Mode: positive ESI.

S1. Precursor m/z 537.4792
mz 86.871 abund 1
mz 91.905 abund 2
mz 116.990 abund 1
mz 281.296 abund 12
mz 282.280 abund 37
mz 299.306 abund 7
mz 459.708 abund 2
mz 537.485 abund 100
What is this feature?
Tentative formulas, best first: C36H61N2O+ (score 0.75, explains 72%). Top candidate: [M+H]+ of C36H60N2O. If C36H61N2O+: assigned ions: 299.306 C18H39N2O+, 282.280 C18H36NO+, 281.296 C18H37N2+. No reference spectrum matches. Elutes at 13.4 min.

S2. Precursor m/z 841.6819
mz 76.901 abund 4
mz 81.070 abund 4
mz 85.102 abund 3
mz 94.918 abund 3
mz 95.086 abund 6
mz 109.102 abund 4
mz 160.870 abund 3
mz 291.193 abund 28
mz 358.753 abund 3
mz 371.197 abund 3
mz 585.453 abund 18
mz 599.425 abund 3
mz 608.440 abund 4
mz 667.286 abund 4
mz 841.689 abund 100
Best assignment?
Tentative composition C51H92NaO7+. Elutes at 13.2 min.

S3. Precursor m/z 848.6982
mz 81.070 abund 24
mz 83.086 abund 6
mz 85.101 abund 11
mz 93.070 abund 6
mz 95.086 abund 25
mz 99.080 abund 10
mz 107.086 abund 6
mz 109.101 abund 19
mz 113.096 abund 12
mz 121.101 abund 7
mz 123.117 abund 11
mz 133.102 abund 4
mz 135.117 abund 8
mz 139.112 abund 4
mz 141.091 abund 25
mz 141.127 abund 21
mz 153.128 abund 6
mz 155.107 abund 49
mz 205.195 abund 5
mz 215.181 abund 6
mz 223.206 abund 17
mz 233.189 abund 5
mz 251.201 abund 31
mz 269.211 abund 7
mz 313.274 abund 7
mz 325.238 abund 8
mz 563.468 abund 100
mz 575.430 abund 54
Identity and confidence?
Tentative composition C51H94NO8+. Elutes at 13.7 min.
Assigned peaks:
575.430 = C35H59O6+
563.468 = C35H63O5+
325.238 = C19H33O4+
313.274 = C19H37O3+
269.211 = C16H29O3+
251.201 = C16H27O2+
233.189 = C16H25O+
223.206 = C15H27O+
205.195 = C15H25+
155.107 = C9H15O2+
153.128 = C10H17O+
141.127 = C9H17O+
141.091 = C8H13O2+
139.112 = C9H15O+
135.117 = C10H15+
123.117 = C9H15+
113.096 = C7H13O+
109.101 = C8H13+
107.086 = C8H11+
99.080 = C6H11O+
95.086 = C7H11+
93.070 = C7H9+
85.101 = C6H13+
83.086 = C6H11+
81.070 = C6H9+

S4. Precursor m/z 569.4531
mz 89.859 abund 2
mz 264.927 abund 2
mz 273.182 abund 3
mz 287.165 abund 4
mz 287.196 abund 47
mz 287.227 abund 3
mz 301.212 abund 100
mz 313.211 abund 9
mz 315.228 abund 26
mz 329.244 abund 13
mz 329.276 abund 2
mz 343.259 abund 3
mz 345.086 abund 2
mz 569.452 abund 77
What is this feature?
Tentative formulas, best first: C32H61N2O6+ (score 0.81, explains 72%). If C32H61N2O6+: fragments: 329.244 C17H33N2O4+, 315.228 C16H31N2O4+, 301.212 C15H29N2O4+, 287.196 C14H27N2O4+. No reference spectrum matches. Elutes at 13.3 min.

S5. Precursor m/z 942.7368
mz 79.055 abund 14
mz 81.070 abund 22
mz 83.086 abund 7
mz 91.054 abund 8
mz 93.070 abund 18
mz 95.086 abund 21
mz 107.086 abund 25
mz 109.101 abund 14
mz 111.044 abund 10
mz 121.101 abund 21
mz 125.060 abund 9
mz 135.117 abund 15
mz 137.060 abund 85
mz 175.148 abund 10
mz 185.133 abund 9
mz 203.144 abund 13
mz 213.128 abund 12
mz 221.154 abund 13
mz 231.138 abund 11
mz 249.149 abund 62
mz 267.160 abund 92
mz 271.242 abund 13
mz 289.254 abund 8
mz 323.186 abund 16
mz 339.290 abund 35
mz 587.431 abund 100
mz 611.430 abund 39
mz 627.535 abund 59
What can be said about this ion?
Low-mass fragments fit 135.117 C10H15+, 125.060 C7H9O2+, 111.044 C6H7O2+, 109.101 C8H13+, 107.086 C8H11+, 95.086 C7H11+, 93.070 C7H9+, 91.054 C7H7+, 83.086 C6H11+, 81.070 C6H9+, 79.055 C6H7+. No formula scored well. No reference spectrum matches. Elutes at 13.6 min.

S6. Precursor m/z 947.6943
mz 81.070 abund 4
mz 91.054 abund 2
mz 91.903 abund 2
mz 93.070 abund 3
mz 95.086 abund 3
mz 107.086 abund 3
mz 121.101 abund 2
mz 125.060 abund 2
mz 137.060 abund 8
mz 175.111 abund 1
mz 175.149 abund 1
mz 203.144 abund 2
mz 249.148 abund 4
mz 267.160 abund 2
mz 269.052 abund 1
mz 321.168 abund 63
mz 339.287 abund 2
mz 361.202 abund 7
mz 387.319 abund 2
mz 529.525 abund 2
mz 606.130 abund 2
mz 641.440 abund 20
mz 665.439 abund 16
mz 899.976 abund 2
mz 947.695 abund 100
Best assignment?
Low-mass fragments fit 137.060 C8H9O2+, 95.086 C7H11+, 81.070 C6H9+. No formula scored well. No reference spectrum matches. Elutes at 13.6 min.

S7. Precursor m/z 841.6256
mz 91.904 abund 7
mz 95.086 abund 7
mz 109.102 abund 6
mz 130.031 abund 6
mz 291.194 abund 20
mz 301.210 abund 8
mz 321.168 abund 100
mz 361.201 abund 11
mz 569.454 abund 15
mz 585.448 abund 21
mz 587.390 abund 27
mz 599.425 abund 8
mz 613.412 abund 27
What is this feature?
Low-mass fragments fit 109.102 C8H13+, 95.086 C7H11+. No formula scored well. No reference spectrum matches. Elutes at 13.6 min.

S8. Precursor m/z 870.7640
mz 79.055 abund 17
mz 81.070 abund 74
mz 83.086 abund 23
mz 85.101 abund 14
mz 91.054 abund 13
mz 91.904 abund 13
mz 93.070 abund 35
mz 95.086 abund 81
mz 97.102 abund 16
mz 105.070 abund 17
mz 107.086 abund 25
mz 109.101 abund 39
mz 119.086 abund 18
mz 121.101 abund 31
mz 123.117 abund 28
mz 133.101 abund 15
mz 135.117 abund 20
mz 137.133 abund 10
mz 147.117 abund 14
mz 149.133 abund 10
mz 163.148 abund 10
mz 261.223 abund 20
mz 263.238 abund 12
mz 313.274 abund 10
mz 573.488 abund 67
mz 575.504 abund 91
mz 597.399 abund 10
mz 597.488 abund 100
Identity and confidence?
Low-mass fragments fit 163.148 C12H19+, 149.133 C11H17+, 147.117 C11H15+, 137.133 C10H17+, 135.117 C10H15+, 133.101 C10H13+, 123.117 C9H15+, 119.086 C9H11+, 109.101 C8H13+, 107.086 C8H11+, 105.070 C8H9+, 97.102 C7H13+, 95.086 C7H11+, 93.070 C7H9+, 91.054 C7H7+, 85.101 C6H13+, 83.086 C6H11+, 81.070 C6H9+, 79.055 C6H7+. No formula scored well. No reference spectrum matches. Elutes at 13.2 min.

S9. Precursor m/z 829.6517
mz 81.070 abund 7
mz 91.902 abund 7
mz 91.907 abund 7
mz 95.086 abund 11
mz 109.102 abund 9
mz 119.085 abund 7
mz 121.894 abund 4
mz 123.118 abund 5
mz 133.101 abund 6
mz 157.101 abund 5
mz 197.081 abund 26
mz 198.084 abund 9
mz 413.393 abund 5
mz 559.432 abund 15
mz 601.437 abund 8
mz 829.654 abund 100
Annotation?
Tentative composition C54H86NO5+. The selected precursor is its M+1 isotope peak. (p = 0.70). Elutes at 13.4 min.

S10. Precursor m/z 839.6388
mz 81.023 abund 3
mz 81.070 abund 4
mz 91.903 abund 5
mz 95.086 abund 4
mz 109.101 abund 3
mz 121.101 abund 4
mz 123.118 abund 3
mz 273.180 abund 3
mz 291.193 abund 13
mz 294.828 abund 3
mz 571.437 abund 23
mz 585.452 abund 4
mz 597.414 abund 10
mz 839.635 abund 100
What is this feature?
Low-mass fragments fit 109.101 C8H13+, 95.086 C7H11+, 81.070 C6H9+. No formula scored well. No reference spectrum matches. Elutes at 13.1 min.

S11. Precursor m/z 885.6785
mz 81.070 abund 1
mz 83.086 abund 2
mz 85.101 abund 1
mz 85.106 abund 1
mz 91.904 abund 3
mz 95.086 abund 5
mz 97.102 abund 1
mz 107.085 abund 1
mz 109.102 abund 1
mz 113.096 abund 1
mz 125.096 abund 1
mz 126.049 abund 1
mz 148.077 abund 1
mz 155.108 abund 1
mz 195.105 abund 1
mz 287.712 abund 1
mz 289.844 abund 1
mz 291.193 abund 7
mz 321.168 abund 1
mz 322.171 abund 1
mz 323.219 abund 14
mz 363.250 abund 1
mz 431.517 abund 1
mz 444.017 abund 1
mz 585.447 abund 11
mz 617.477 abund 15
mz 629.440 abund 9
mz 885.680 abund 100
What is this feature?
Low-mass fragments fit 125.096 C8H13O+, 113.096 C7H13O+, 109.102 C8H13+, 107.085 C8H11+, 97.102 C7H13+, 95.086 C7H11+, 85.101 C6H13+, 83.086 C6H11+, 81.070 C6H9+. No formula scored well. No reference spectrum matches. Elutes at 13.6 min.

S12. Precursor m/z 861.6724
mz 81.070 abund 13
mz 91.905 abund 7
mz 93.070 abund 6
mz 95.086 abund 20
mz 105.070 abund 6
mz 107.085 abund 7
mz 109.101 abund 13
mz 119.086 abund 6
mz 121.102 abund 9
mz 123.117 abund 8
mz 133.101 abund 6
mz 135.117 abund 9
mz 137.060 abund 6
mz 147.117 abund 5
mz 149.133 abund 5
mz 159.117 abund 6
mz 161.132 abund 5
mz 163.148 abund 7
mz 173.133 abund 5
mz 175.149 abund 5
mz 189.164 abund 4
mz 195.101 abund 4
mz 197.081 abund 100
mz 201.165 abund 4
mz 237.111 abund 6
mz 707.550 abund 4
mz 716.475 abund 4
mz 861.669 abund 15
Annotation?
Low-mass fragments fit 173.133 C13H17+, 163.148 C12H19+, 159.117 C12H15+, 149.133 C11H17+, 147.117 C11H15+, 135.117 C10H15+, 133.101 C10H13+, 123.117 C9H15+, 109.101 C8H13+, 107.085 C8H11+, 105.070 C8H9+, 95.086 C7H11+, 93.070 C7H9+, 81.070 C6H9+. No formula scored well. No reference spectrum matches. Elutes at 13.1 min.

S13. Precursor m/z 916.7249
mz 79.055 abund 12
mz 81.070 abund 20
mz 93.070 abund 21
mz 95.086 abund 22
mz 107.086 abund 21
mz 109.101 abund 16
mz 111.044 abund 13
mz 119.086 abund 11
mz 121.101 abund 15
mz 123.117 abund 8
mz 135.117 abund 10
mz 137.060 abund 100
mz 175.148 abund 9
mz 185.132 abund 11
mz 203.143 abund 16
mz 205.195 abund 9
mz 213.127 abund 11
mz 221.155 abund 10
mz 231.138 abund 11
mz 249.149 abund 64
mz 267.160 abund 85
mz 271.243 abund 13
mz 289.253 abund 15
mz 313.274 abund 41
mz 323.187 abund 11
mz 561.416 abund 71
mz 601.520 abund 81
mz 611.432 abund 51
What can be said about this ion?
Low-mass fragments fit 135.117 C10H15+, 123.117 C9H15+, 119.086 C9H11+, 111.044 C6H7O2+, 109.101 C8H13+, 107.086 C8H11+, 95.086 C7H11+, 93.070 C7H9+, 81.070 C6H9+, 79.055 C6H7+. No formula scored well. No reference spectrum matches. Elutes at 13.5 min.

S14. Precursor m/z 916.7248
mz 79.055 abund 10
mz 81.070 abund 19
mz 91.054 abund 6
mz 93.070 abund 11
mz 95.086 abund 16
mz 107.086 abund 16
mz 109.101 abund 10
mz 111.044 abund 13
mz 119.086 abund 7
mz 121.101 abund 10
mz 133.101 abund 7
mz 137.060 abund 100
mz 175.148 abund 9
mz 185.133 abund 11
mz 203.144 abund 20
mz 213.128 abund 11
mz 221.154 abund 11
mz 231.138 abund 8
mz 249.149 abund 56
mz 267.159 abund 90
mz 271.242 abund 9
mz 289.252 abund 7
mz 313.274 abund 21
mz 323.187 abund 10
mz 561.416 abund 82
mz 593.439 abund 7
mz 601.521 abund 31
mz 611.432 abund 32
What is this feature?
Low-mass fragments fit 133.101 C10H13+, 119.086 C9H11+, 111.044 C6H7O2+, 109.101 C8H13+, 107.086 C8H11+, 95.086 C7H11+, 93.070 C7H9+, 91.054 C7H7+, 81.070 C6H9+, 79.055 C6H7+. No formula scored well. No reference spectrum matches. Elutes at 13.1 min.

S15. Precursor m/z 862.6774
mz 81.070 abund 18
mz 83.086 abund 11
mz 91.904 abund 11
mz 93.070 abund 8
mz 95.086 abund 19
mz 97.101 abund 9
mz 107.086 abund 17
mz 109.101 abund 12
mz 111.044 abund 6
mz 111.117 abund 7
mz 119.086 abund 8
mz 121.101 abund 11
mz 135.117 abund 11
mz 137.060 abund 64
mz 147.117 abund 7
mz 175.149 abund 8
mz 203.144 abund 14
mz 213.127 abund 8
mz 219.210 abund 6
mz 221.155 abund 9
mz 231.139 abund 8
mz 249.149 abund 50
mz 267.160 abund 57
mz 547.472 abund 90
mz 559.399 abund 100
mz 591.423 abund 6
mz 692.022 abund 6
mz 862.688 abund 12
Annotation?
Low-mass fragments fit 147.117 C11H15+, 135.117 C10H15+, 119.086 C9H11+, 111.117 C8H15+, 111.044 C6H7O2+, 109.101 C8H13+, 107.086 C8H11+, 97.101 C7H13+, 95.086 C7H11+, 93.070 C7H9+, 83.086 C6H11+, 81.070 C6H9+. No formula scored well. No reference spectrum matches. Elutes at 13.7 min.

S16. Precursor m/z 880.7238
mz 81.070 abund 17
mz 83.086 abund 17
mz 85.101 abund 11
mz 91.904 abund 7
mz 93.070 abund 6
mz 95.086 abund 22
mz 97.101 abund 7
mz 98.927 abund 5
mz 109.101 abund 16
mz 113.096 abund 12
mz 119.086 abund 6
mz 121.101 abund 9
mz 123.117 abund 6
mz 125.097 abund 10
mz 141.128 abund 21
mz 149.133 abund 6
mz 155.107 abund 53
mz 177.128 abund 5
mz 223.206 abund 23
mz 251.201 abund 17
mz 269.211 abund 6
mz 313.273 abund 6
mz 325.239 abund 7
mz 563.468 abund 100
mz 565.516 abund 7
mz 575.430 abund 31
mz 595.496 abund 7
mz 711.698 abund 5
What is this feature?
Low-mass fragments fit 155.107 C9H15O2+, 149.133 C11H17+, 141.128 C9H17O+, 125.097 C8H13O+, 123.117 C9H15+, 119.086 C9H11+, 113.096 C7H13O+, 109.101 C8H13+, 97.101 C7H13+, 95.086 C7H11+, 93.070 C7H9+, 85.101 C6H13+, 83.086 C6H11+, 81.070 C6H9+. No formula scored well. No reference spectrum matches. Elutes at 13.6 min.

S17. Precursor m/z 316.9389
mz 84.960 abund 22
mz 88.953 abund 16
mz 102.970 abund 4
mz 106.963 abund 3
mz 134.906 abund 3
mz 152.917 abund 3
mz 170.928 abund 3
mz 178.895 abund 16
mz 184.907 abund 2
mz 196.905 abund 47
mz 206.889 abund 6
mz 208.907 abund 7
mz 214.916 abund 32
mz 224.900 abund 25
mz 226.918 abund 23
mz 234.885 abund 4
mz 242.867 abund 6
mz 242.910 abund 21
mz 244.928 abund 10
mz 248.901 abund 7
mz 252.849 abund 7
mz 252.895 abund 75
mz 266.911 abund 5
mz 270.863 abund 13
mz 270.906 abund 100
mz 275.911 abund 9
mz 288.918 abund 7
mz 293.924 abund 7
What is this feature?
Reads as inorganic or metal-containing ion. (p = 0.80). Elutes at 13.8 min.

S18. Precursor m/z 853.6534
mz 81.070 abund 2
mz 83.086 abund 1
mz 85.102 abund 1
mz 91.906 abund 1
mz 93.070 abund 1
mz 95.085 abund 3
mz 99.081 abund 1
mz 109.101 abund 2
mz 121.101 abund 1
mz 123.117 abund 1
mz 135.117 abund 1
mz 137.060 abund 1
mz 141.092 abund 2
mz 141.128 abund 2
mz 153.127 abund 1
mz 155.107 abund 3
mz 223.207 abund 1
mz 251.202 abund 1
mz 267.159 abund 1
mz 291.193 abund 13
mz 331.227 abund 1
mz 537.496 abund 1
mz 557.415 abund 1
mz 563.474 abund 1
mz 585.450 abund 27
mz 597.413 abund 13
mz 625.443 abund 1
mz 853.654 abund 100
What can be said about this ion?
Tentative composition C51H90NaO8+. Elutes at 13.6 min.
Assigned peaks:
853.654 = C51H90NaO8+ precursor
597.413 = C35H58NaO6+
331.227 = C21H31O3+
291.193 = C16H28NaO3+
155.107 = C9H15O2+
141.128 = C9H17O+
141.092 = C8H13O2+
135.117 = C10H15+
109.101 = C8H13+
95.085 = C7H11+
85.102 = C6H13+
81.070 = C6H9+

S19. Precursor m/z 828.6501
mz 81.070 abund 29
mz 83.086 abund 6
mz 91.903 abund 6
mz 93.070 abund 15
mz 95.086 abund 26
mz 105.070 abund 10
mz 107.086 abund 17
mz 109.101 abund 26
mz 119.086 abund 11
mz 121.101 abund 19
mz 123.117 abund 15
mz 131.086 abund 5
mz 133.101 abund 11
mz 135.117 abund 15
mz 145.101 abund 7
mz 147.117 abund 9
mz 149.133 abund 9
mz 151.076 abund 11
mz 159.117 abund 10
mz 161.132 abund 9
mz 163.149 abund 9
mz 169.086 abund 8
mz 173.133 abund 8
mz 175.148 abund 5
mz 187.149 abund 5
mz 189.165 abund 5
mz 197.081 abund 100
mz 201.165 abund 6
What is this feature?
Tentative composition C54H86NO5+. (p = 0.74). Elutes at 13.3 min.
Assigned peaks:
201.165 = C15H21+
197.081 = C10H13O4+
189.165 = C14H21+
187.149 = C14H19+
175.148 = C13H19+
173.133 = C13H17+
169.086 = C9H13O3+
163.149 = C12H19+
161.132 = C12H17+
159.117 = C12H15+
151.076 = C9H11O2+
149.133 = C11H17+
147.117 = C11H15+
145.101 = C11H13+
135.117 = C10H15+
133.101 = C10H13+
131.086 = C10H11+
123.117 = C9H15+
119.086 = C9H11+
109.101 = C8H13+
107.086 = C8H11+
105.070 = C8H9+
95.086 = C7H11+
93.070 = C7H9+
83.086 = C6H11+
81.070 = C6H9+

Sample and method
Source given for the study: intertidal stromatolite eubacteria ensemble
MS platform: Q Exactive
Preparation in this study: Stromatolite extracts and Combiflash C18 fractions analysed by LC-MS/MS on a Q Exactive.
This injection: setting: intertidal pool
Project: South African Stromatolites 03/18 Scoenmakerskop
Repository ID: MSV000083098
